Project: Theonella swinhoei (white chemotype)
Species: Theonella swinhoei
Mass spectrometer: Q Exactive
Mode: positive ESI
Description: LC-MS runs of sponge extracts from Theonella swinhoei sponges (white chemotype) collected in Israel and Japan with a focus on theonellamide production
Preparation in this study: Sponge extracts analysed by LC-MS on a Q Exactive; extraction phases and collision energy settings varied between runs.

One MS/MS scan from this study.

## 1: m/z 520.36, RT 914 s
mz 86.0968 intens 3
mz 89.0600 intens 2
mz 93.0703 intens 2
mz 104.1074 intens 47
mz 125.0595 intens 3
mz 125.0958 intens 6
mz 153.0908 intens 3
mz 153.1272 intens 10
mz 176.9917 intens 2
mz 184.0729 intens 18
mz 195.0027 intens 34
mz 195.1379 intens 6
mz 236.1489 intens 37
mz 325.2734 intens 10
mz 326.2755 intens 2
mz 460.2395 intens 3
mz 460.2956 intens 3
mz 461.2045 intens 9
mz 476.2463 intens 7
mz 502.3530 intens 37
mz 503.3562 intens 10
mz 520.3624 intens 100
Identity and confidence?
By mass alone: 104.1074 C5H14NO+, 93.0703 C7H9+, 89.0600 C4H9O2+, 86.0968 C5H12N+. Possible markers: 104.1074 (choline). Formula: undetermined. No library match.
